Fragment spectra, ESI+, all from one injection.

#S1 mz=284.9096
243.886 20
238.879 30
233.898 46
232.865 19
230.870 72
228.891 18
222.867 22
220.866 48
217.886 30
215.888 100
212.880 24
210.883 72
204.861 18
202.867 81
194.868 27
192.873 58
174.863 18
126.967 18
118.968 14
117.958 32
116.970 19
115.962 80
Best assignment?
Reads as inorganic or metal-containing ion. (p = 0.80). Observed at 11.0 min.

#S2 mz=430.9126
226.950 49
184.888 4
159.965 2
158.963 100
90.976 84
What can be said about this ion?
Reads as inorganic or metal-containing ion. (p = 0.80). Observed at 12.1 min.

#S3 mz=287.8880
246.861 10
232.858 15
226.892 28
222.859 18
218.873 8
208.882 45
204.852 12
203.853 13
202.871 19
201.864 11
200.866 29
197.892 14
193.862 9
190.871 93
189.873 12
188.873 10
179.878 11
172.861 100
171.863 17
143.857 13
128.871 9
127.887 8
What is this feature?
Reads as inorganic or metal-containing ion. (p = 0.80). Observed at 12.3 min.

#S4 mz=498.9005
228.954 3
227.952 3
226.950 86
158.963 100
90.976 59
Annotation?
Likely salt cluster ion: C7H3O10F6Na6+. (p = 0.96). Observed at 12.1 min.

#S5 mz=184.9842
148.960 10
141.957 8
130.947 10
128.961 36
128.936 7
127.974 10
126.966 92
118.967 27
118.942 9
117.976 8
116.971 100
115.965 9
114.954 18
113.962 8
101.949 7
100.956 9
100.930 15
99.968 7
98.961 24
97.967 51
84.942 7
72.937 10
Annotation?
Reads as inorganic or metal-containing ion. (p = 0.80). Observed at 12.2 min.

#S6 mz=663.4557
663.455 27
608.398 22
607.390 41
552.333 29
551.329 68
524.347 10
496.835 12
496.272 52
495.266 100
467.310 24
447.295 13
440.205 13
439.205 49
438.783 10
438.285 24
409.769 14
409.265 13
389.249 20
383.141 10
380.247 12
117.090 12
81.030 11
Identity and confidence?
Best ion formula, uncertain: C42H64O4P+. This scan alone may not settle the call. Observed at 11.5 min.

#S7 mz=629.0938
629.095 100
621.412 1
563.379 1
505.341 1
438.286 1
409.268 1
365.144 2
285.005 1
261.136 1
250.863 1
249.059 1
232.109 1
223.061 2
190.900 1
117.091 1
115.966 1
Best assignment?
Reads as siloxane background ion. This scan alone may not settle the call. (p = 0.93). Observed at 10.8 min.

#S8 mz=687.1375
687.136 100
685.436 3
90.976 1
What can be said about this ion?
Reads as inorganic or metal-containing ion. This scan alone may not settle the call. (p = 0.78). Observed at 11.7 min.

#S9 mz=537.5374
537.535 4 C34H69N2O2+ precursor
471.794 8
454.785 3
453.785 8
444.813 3
426.797 9
409.790 4
408.787 16
381.798 11
379.782 3
363.789 14
336.801 12
319.795 5
318.792 17
300.307 10
299.305 24 C18H39N2O+
289.786 3
285.816 3
283.283 23
282.278 100 C18H36NO+
281.296 15
129.987 3
Which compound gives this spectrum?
[M+H]+ of C34H68N2O2; a weak lead is N-[2-(hexadecanoylamino)ethyl]hexadecanamide, CCCCCCCCCCCCCCCC(=O)NCCNC(=O)CCCCCCCCCCCCCCC or something close to it. (p = 0.65). Observed at 11.4 min.
Ranked candidates for C34H68N2O2 [M+H]+: N-[2-(hexadecanoylamino)ethyl]hexadecanamide, CCCCCCCCCCCCCCCC(=O)NCCNC(=O)CCCCCCCCCCCCCCC, p=65%; not listed, p=35%

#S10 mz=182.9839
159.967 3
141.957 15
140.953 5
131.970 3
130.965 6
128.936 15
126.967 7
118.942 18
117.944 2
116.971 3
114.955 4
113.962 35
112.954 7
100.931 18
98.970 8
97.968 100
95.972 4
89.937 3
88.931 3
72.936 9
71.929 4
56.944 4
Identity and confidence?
Reads as inorganic or metal-containing ion. (p = 0.80). Observed at 12.4 min.

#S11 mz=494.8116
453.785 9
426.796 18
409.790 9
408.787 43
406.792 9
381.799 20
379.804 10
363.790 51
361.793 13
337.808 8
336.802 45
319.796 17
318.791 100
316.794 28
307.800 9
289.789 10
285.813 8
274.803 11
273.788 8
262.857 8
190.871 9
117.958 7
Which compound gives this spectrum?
Reads as inorganic or metal-containing ion. (p = 0.80). Observed at 11.1 min.

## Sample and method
Sample origin: Homo sapiens
Instrument: maXis
Method: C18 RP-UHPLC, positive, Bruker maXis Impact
Clinical group: pregnant
Material: vaginal swab
Treatment: before probiotic supplement
Project: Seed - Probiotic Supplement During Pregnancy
